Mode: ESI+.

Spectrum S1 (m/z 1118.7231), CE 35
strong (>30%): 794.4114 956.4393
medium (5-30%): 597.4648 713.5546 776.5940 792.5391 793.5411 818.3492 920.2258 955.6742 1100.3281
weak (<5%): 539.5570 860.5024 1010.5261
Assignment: Best ion formula, uncertain: C60H96N9O11+. This ion alone may not settle the call. Some main peaks are unassigned, so the spectrum may be mixed. It comes off at 1974 s.

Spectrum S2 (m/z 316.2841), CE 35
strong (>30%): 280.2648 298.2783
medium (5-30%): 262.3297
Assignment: Best ion formula, uncertain: C18H38NO3+. It comes off at 2008 s.

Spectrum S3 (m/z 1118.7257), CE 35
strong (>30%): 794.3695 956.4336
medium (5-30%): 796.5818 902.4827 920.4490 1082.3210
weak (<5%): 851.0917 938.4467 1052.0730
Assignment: Best ion formula, uncertain: C60H96N9O11+. This ion alone may not settle the call. Some main peaks are unassigned, so the spectrum may be mixed. It comes off at 2021 s.

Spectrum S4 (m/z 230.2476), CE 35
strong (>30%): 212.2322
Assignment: Best ion formula, uncertain: C14H32NO+. This scan alone may not settle the call. Some main peaks are unassigned, so the spectrum may be mixed. It comes off at 2032 s.

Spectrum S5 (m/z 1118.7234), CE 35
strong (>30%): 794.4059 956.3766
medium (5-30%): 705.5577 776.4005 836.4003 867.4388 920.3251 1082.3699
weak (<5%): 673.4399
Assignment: Best ion formula, uncertain: C60H96N9O11+. This ion alone may not settle the call. Some main peaks are unassigned, so the spectrum may be mixed. It comes off at 2065 s.

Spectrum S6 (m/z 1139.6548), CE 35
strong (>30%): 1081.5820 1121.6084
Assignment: Tentatively Aureobasidin A, CCC(C)C1NC(=O)C2CCCN2C(=O)C(Cc2ccccc2)N(C)C(=O)C(Cc2ccccc2)NC(=O)C(C(C)C)N(C)C(=O)C(C(C)CC)OC(=O)C(C(C)(C)O)N(C)C(=O)C(CC(C)C)NC(=O)C(C(C)C)N(C)C1=O or a related isomer (C60H92N8O11, [M+K]+). This ion alone may not settle the call. (p = 0.67). It comes off at 2068 s.
Assigned peaks: 1081.5820: C56H82KN8O11+ (C4H10 lost)

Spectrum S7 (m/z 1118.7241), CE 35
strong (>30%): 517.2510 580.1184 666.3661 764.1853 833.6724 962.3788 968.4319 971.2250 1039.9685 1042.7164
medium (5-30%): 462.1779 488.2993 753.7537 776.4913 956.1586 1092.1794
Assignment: Best ion formula, uncertain: C60H96N9O11+. This ion alone may not settle the call. Some main peaks are unassigned, so the spectrum may be mixed. It comes off at 2151 s.

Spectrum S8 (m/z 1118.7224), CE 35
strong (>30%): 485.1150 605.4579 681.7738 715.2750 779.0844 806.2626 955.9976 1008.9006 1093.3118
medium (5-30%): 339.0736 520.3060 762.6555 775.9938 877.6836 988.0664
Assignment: Best ion formula, uncertain: C60H96N9O11+. This ion alone may not settle the call. Some main peaks are unassigned, so the spectrum may be mixed. It comes off at 2187 s.

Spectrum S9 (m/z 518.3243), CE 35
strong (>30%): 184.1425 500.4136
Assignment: Best ion formula, uncertain: C26H49NO7P+. This scan alone may not settle the call. Some main peaks are unassigned, so the spectrum may be mixed. It comes off at 2215 s.

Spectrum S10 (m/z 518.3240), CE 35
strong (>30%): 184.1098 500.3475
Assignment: A weak lead: LPC 18:3, C26H48NO7P, [M+H]+. This scan alone may not settle the call. (p = 0.66). It comes off at 2216 s.
Assigned peaks: 184.1098: C6H19NO3P+

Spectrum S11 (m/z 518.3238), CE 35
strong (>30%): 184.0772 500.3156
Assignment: A weak lead: LPC 18:3, C26H48NO7P, [M+H]+. This scan alone may not settle the call. (p = 0.66). It comes off at 2218 s.
Assigned peaks: 184.0772: C12H10NO+; 500.3156: C26H47NO6P+ (H2O lost)

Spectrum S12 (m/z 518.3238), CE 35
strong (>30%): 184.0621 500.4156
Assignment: A weak lead: LPC 18:3, C26H48NO7P, [M+H]+. This scan alone may not settle the call. (p = 0.66). It comes off at 2220 s.
Assigned peaks: 184.0621: C8H10NO4+

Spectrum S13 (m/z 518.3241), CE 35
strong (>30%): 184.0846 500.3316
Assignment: Best ion formula, uncertain: C26H49NO7P+. Class: Glycerophospholipids. This scan alone may not settle the call. (p = 0.70). It comes off at 2221 s.

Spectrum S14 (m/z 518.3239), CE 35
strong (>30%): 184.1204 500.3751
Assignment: Best ion formula, uncertain: C26H49NO7P+. This scan alone may not settle the call. Some main peaks are unassigned, so the spectrum may be mixed. It comes off at 2223 s.

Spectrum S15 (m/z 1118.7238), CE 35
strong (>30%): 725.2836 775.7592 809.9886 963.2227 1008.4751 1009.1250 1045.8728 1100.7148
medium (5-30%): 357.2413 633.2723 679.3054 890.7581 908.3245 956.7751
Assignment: Best ion formula, uncertain: C60H96N9O11+. This ion alone may not settle the call. Some main peaks are unassigned, so the spectrum may be mixed. It comes off at 2226 s.

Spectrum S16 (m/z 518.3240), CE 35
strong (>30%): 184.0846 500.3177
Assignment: Best ion formula, uncertain: C26H49NO7P+. This scan alone may not settle the call. (p = 0.69). It comes off at 2250 s.
Assigned peaks: 500.3177: C26H47NO6P+ (H2O lost)

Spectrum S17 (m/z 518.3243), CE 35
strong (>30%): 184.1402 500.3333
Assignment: Best ion formula, uncertain: C26H49NO7P+. This scan alone may not settle the call. Some main peaks are unassigned, so the spectrum may be mixed. It comes off at 2251 s.

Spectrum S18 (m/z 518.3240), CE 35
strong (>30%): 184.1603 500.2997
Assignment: Best ion formula, uncertain: C26H49NO7P+. This scan alone may not settle the call. Some main peaks are unassigned, so the spectrum may be mixed. It comes off at 2253 s.

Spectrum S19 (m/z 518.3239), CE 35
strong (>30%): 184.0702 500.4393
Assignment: Best ion formula, uncertain: C26H49NO7P+. This scan alone may not settle the call. Some main peaks are unassigned, so the spectrum may be mixed. It comes off at 2255 s.

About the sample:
Species named by the depositors: Brassica oleracea var. capitata
MS platform: LTQ-FT (Thermo Fisher Scientific)
Run details: cultivar: YR Tenkuu; tissue: leaf; organism: Brassica oleracea var. capitata
Title: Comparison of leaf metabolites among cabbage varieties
